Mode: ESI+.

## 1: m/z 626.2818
69.0339	4 [C4H5O+]
85.0285	5 [C4H5O2+]
87.0442	4
97.0285	7 [C5H5O2+]
107.0492	100 [C7H7O+]
108.0526	7
115.0391	8 [C5H7O3+]
121.0649	2
127.0396	2
133.0649	66 [C9H9O+]
134.0681	5
145.0498	1
149.0600	9 [C9H9O2+]
151.0395	2
157.0650	1
165.0914	6 [C10H13O2+]
177.0912	13 [C11H13O2+]
181.0495	1
191.1068	12 [C12H15O2+]
192.1105	1
253.1416	1
279.1383	2
297.1481	23 [C19H21O3+]
298.1519	4
315.1586	10 [C19H23O4+]
316.1625	2
395.2036	2
447.3479	2
Interpretation: Tentatively O=C(CCc1ccc(O)cc1)CC(CCc1ccc(O)cc1)OC1OCC(O)C(OC2OC(CO)C(O)C(O)C2O)C1O or a related isomer (C30H40O13, [M+NH4]+). Likely class: Diarylheptanoids. Estimated probability 0.53. RT = 2.2 min.
Candidates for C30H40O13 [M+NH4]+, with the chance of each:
O=C(CCc1ccc(O)cc1)CC(CCc1ccc(O)cc1)OC1OC(CO)C(O)C(O)C1OC1OCC(O)(CO)C1O: 5%
O=C(CCc1ccc(O)cc1)CC(CCc1ccc(O)cc1)OC1OC(COC2OC(CO)C(O)C2O)C(O)C(O)C1O: 4%
O=C(CCc1ccc(O)cc1)CC(CCc1ccc(O)cc1)OC1OC(COC2OCC(O)(CO)C2O)C(O)C(O)C1O: 4%
O=C(CCc1ccc(O)cc1)CC(CCc1ccc(O)cc1)OC1OCC(O)C(OC2OC(CO)C(O)C(O)C2O)C1O: 3%
not listed: 84%

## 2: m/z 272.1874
69.0704	1
71.0495	1
81.0701	2
83.0494	1
84.9597	4
87.0442	17 [C4H7O2+ loss of C10H19NO2]
93.0702	1
99.0441	5 [C5H7O2+ loss of C9H19NO2]
109.0650	2
114.0915	100 [C6H12NO+ loss of C8H14O3]
115.0949	7
121.0647	1
125.0599	2
127.0751	1
131.0702	2
137.0595	4
141.0902	1
151.0760	1
153.0535	1
155.1186	8
165.0543	1
167.0708	6
177.0912	1
181.0494	2
219.1233	2
237.1121	2
243.0536	2
272.1865	10 [precursor]
Interpretation: Ion formula probably C14H26NO4+. This scan alone may not settle the call. Estimated probability 0.78. RT = 1.0 min

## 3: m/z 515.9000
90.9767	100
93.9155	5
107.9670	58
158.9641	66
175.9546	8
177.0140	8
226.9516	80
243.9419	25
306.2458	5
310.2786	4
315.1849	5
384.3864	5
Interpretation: Likely inorganic or metal-containing ion. Estimated probability 0.80. RT = 7.4 min

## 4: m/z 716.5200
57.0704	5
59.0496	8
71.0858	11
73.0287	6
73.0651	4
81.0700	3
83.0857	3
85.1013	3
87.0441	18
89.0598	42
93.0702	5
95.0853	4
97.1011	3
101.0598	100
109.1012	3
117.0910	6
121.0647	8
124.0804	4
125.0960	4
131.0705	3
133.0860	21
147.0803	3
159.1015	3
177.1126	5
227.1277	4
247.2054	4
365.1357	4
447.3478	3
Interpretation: Candidate ion formulas, none certain: C39H75NO8P+ 0.43. Fragments with one fitting formula: 89.0598 C4H9O2+, 87.0441 C4H7O2+, 73.0287 C3H5O2+, 71.0858 C5H11+, 59.0496 C3H7O+, 57.0704 C4H9+. Commonly read as 89.0598 (polyethylene glycol unit), though other structures fit. RT = 4.2 min

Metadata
Organism or sample type: Homo sapiens
Mass spectrometer: Q Exactive
Extract: ethanol-water (9:1)
Time: day 5
Method: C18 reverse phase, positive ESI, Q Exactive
Material: oral cavity swab
MassIVE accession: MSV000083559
